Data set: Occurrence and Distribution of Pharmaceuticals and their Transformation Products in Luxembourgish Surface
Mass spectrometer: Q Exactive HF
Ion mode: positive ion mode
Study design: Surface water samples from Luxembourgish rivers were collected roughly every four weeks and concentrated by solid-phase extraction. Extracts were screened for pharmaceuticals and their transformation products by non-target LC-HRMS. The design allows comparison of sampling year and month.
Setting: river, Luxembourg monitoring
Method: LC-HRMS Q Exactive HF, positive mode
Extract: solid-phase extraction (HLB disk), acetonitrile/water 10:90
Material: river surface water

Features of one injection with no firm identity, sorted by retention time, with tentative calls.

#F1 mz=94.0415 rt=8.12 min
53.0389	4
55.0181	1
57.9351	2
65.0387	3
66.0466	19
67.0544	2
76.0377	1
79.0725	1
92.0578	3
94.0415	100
Losses from the precursor: CO to 66.0466. By mass alone: 65.0387 C5H5+, 55.0181 C3H3O+, 53.0389 C4H5+. Formula: undetermined. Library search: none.

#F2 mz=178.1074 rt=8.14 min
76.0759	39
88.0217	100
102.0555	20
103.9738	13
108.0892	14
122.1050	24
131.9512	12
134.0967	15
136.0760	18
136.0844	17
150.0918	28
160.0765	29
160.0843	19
By mass alone: 102.0555 C4H8NO2+, 76.0759 C3H10NO+. Formula: undetermined. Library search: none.

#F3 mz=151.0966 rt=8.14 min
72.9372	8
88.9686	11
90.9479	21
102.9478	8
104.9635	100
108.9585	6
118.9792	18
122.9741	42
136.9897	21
Ion C6H15O4+, likely [M+H]+ of C6H14O4; structure open. Much of the strong signal is not assigned to this ion.

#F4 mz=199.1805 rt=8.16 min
69.0701	6 [C5H9+]
74.0966	100 [C4H12N+]
83.0857	6 [C6H11+]
100.0759	34 [C5H10NO+]
144.9977	5
184.9928	7
199.1807	49 [C11H23N2O+ (precursor)]
Tentatively 3-cyclohexyl-1,1-diethylurea, CCN(CC)C(=O)NC1CCCCC1 or a related isomer (C11H22N2O, [M+H]+).
Possible structures for C11H22N2O [M+H]+ (probability): 3-cyclohexyl-1,1-diethylurea, CCN(CC)C(=O)NC1CCCCC1, p=28% | other, p=72%

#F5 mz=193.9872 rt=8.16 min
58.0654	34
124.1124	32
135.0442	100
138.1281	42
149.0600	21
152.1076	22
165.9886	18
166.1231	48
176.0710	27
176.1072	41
Formula: undetermined. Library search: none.

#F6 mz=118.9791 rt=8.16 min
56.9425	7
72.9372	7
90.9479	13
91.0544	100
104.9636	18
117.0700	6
Losses from the precursor: C2H4 to 90.9479. Formula: undetermined. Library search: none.

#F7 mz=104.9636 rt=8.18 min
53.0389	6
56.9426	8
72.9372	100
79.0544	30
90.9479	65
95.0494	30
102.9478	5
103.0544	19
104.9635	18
Probably not a sample metabolite as such: iron adduct ion, FeCH5O2+.

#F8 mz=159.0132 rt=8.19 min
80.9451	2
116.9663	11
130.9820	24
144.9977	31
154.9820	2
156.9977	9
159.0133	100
Losses from the precursor: C2H4 to 130.9820, C3H6 to 116.9663. Formula: undetermined. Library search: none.
